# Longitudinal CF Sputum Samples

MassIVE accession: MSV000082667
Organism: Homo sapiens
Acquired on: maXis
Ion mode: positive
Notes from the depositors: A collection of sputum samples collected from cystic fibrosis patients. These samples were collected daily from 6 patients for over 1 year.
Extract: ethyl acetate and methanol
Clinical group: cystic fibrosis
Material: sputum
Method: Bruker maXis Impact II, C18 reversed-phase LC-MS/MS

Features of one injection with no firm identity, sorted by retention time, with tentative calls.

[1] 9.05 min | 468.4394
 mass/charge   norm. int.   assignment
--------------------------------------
     81.0685           26
     84.0877           19
     87.0658           19
    102.0889          172
    123.1240           25
    137.0945           21
    146.1222           19
    163.0686           17
    184.1660           46
    185.1692           17
    187.1042           19
    197.0878           20
    249.2193           21
    311.2937          654  C20H39O2+
    312.2957           56
    328.3250          124
    368.3500          999 C23H46NO2+
    369.3558          161
    370.3466           19
    380.3260           17
    410.0589           17
    468.4380          296  precursor
Tentatively CCCCCCCCCCCCCCCCCC(=O)OCCN1C(C)(C)CC(O)CC1(C)C or a related isomer (C29H57NO3, [M+H]+). Class: Fatty Acyls.
Possible structures for C29H57NO3 [M+H]+ (probability): CCCCCCCCCCCCCCCCCC(=O)OCCN1C(C)(C)CC(O)CC1(C)C: 60%; none of these: 40%

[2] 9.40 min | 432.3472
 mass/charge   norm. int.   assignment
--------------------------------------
    138.0550          646
    139.0590           49
    163.0161           52
    165.0899           30
    166.0489          999   C8H8NO3+
    167.0518          158
    168.0459           43
    174.9840           53
    176.0267           36
    176.9888           29
    178.0834           31
    184.0733           37
    187.0052           33
    189.0046           54
    190.1223           36
    204.0942           32
    215.0171           48
    260.1235           43
    274.0105           40
    386.3330           37
    414.3353           34
Ion formula probably C27H46NO3+. This scan alone may not settle the call.

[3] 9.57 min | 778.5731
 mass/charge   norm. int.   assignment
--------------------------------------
    146.9809           83
    184.0726          999
    185.0758          142
    186.0788           33
    307.2965           34
    337.2742           57
    361.2721          172  C23H37O3+
    362.2771           46
    385.2717          100  C25H37O3+
    386.2762           49
    387.2863           85  C25H39O3+
    389.3039          117  C25H41O3+
    390.3076           34
    392.2891           66 C20H43NO4P+
    577.5217           67
    599.5025          143
    637.5592           42
    640.5725           30
    723.4934          157
    724.4895           32
    774.6362           33
    775.6439           30
Ion C45H81NO7P+, likely [M+H]+ of C45H80NO7P; structure open.

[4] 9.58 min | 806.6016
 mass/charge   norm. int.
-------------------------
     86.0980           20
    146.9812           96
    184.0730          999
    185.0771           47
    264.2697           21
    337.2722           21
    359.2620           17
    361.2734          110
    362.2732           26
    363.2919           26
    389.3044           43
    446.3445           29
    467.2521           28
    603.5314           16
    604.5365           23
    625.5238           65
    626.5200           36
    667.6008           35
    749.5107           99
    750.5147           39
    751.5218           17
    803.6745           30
Ion formula probably C47H85NO7P+. This scan alone may not settle the call.

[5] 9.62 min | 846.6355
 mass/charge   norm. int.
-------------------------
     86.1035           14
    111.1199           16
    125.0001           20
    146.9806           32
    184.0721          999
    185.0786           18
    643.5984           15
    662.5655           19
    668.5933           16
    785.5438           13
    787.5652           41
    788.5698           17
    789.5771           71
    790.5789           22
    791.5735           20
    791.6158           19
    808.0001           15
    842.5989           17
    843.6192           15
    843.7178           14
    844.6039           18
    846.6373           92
Tentatively the lipid PC O-42:7 (C50H88NO7P, [M+H]+). This scan alone may not settle the call.

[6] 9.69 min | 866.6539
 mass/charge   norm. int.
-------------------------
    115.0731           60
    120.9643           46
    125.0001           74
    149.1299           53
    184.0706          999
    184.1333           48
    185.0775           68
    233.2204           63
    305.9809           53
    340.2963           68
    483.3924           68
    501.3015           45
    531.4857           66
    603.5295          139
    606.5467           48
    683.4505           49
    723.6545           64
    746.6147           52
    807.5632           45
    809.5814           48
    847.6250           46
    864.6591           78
Ion formula probably C50H91NO8P+. What was isolated is the M+2 isotope of that ion.

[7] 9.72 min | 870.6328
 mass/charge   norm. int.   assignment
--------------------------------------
     98.9820           32
    184.0711          999
    186.2012           32
    339.2770           28
    361.3527           32
    369.1495           36
    476.4324           26
    605.5496           27
    666.4720           30
    669.6194           65
    682.5946           28
    807.5794           27
    811.5489           34
    813.5165           28
    813.5729          137 C49H82O7P+ (loss of C3H7N)
    814.5870           43
    815.5944           37
    866.4988           29
    870.6408           45  precursor
Ion formula probably C52H89NO7P+. This scan alone may not settle the call.

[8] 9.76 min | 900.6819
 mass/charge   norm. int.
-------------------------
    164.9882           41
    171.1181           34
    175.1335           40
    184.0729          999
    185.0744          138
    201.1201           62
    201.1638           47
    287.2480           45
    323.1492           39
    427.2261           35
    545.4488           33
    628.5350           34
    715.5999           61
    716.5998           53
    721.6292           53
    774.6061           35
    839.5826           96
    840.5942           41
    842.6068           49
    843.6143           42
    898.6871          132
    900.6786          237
Tentatively the lipid PC O-46:8 (C54H94NO7P, [M+H]+).

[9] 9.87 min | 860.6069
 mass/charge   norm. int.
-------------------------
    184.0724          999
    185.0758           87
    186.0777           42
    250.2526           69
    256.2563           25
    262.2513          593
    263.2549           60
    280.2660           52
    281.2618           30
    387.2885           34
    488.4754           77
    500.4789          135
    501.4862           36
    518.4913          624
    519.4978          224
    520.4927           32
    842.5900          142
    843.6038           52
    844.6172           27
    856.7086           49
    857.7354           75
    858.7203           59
Formula: undetermined. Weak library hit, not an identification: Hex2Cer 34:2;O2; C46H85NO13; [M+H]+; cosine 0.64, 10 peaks.

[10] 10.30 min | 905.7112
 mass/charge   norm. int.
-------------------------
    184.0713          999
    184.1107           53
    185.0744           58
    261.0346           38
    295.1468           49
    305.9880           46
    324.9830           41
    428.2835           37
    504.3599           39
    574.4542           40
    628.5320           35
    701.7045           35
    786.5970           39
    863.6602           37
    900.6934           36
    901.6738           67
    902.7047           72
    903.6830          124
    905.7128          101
Tentatively the lipid PC O-46:6 (C54H98NO7P, [M+H]+). What was isolated is the M+1 isotope of that ion.

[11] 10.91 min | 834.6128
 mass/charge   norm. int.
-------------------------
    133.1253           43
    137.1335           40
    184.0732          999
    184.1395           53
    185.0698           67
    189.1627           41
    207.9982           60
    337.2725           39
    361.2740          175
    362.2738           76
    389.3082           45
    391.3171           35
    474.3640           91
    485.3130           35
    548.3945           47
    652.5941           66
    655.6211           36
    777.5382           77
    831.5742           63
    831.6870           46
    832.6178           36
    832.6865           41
Ion formula probably C47H90KNO6P+. This ion alone may not settle the call.

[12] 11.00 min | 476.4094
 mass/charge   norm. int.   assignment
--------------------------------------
    137.0614          119
    151.0748          462   C9H11O2+
    152.0797           68
    157.1013           93
    163.1527          115
    165.0523          359
    167.0695          999   C9H11O3+
    168.0765          137  C9H12O3+•
    175.0717           69
    177.0853           77
    179.0638           76
    179.1013           68
    181.0821          107
    193.0837          345  C11H13O3+
    195.1012           69  C11H15O3+
    203.1067          111
    207.0996           96  C12H15O3+
    221.1183           65
    236.1409           64
    245.1595           72
    413.3399           88 C28H45O2+ (loss of C2H9NO)
    431.3529          342
Ion formula probably C30H54NO3+.

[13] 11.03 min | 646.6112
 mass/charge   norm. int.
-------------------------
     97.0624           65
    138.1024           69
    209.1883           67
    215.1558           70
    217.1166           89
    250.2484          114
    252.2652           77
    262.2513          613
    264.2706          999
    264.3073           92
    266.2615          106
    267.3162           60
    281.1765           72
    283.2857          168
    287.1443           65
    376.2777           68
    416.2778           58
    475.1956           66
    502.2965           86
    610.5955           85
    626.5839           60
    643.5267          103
Ion formula C42H80NO3+; adduct and structure open.

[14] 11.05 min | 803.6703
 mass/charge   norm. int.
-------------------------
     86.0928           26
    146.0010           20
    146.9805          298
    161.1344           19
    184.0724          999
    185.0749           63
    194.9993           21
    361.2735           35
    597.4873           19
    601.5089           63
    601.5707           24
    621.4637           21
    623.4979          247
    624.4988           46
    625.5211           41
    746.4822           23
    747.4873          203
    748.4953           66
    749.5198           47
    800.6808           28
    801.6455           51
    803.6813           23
Tentatively the lipid PC O-38:1 (C46H92NO7P, [M+H]+). What was isolated is the M+1 isotope of that ion.

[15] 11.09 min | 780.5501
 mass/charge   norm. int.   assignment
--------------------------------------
     86.0974           16
    124.9989           27
    146.9804          164 C2H5NaO4P+
    164.9918           16
    184.0719          999
    185.0779           21
    361.2745           18
    389.3064           25
    575.5018           33
    576.5024           13
    577.5176           28
    597.4820           75
    598.4916           42
    599.5022           92  C39H67O4+
    600.4996           39
    721.4772           69
    722.4812           40
    723.4908          101 C39H73NaO8P+ (loss of C3H7N)
    724.4963           39
    725.5145           14
    780.5475          127  precursor
Ion formula probably C42H80NNaO8P+. Class: Glycerophospholipids.

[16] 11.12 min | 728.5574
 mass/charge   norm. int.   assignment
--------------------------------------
    149.1289           39
    184.0723          999
    294.3188           59
    337.2752          126  C24H35N+•
    339.2870          472  C21H39O3+
    340.2939          163
    361.2739          174  C26H35N+•
    362.2777          144 C19H41NO3P+
    364.2599           81
    390.2714          116
    391.2788           55
    392.2827           49
    542.4910           41 C36H64NO2+
    543.4976           38
    585.5161           41
    587.5395           47
    589.5552          102
    591.5714           61
    666.4868           45
    668.5070           40
    724.5637           59
    725.5261          110
Ion formula probably C41H79NO7P+. Class: Glycerophospholipids.

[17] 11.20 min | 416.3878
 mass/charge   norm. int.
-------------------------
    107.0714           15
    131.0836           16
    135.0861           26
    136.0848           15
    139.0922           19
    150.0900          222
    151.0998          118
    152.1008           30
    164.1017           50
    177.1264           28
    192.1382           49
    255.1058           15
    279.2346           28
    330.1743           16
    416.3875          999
Ion formula probably C28H50NO+. This scan alone may not settle the call.

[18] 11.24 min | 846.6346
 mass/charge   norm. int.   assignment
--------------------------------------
     86.0947          105
    146.9811           74
    164.9897           78
    184.0725          999
    185.0769          147
    195.0955           70
    309.2271          101 C18H31NO3+•
    361.2643           65
    524.8386           70
    661.5660           68
    751.7212           66
    776.5617           57
    782.5709          120
    784.5985           69 C48H83NO5P+ (loss of C2H6O2)
    787.5834           65
    788.5712           84
    789.5636          150 C46H80NO7P+•
    789.6191          113
    790.5682           70
    791.6044           60
    844.6121          120
    846.6307          209  precursor
Ion C50H89NO7P+, likely [M+H]+ of C50H88NO7P; structure open. Class: Glycerophospholipids.

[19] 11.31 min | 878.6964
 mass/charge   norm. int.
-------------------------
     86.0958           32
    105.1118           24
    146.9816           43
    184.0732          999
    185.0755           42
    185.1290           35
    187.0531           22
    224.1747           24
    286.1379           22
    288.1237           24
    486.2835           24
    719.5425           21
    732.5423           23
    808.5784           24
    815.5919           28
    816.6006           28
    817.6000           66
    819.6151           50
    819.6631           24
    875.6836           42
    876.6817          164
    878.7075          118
Ion formula C52H97NO7P+; adduct and structure open. This scan alone may not settle the call.

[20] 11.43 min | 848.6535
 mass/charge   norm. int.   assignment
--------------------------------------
    124.9993           42   C2H6O4P+
    184.0721          999
    184.1188           52
    195.1848           52
    223.0614           94
    227.0239           44
    268.0037           42
    297.0833           44
    355.0628          111
    356.0734           99
    359.0242           51
    371.1006          139
    373.0838           76
    429.0950           98
    445.1171           51
    597.4805           48 C32H70O7P+
    787.5620           71
    789.6161           40
    791.5818           55
    792.5657           37
    846.6478           37
    848.6448           64  precursor
Likely the lipid PC O-42:6 (C50H90NO7P, [M+H]+). This scan alone may not settle the call.

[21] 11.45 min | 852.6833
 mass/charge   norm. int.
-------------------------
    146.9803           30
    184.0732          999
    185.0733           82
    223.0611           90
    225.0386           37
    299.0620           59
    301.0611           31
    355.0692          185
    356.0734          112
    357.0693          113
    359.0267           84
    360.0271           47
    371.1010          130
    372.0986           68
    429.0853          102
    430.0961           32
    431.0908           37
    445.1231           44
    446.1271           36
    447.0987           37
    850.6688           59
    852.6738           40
Ion formula probably C50H95NO7P+. This scan alone may not settle the call.

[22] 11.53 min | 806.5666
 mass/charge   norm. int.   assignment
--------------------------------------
    146.9803          942
    184.0720          999
    446.3373           85 C24H49NO4P+
    526.3394           85
    601.5158          103  C39H69O4+
    602.5185          118
    603.5338          263
    604.5402          135
    605.5488          124
    623.4998          723
    624.5107          112  C44H66NO+
    625.5114          490 C34H74O7P+
    626.5146          252
    627.5383          197
    747.4832          320
    748.4934          222
    749.5093          591
    750.5100          212
    751.5185           76 C43H76O8P+ (loss of C3H5N)
    751.5767           68
    752.5264           96
    806.5659          670  precursor
Tentatively the lipid PC 38:6 (C46H80NO8P, [M+H]+).
